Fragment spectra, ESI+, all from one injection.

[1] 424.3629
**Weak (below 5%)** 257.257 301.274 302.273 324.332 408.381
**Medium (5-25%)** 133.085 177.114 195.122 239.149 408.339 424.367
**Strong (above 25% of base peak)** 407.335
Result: Likely Laureth-5, CCCCCCCCCCCCOCCOCCOCCOCCOCCO or a close isomer (C22H46O6, [M+NH4]+). Retention time: 6.7 min.
Structure candidates for C22H46O6 [M+NH4]+, most likely first: Laureth-5, CCCCCCCCCCCCOCCOCCOCCOCCOCCO 0.79; something else 0.21
Peak formulas, by exact mass: m/z 195.122 C8H19O5+; m/z 239.149 C10H23O6+; m/z 407.335 C22H47O6+ (loss of NH3); m/z 424.367 C22H50NO6+ precursor

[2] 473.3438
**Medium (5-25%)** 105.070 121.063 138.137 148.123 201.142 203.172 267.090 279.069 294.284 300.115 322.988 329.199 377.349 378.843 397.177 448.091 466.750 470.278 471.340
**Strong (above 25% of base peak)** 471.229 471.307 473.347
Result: The ion is C24H50NaO7+. Another ion of the same compound would help confirm this. Much of the strong signal is not assigned to this ion. Retention time: 6.7 min.

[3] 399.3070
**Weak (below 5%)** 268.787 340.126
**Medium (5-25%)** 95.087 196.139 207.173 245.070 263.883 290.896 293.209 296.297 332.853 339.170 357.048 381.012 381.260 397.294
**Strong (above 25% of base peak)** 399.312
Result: Best ion formula, uncertain: C21H44NaO5+. Another ion of the same compound would help confirm this. Retention time: 6.7 min.

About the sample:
Organism: Homo sapiens
Instrument: maXis
Preparation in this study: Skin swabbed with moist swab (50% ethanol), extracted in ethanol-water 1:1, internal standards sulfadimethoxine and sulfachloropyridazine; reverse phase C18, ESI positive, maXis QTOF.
Method: C18 reverse phase, ESI positive, maXis
Extract: ethanol-water 1:1
Clinical group: healthy
Material: facial skin swab
Study: Shiseido skin samples
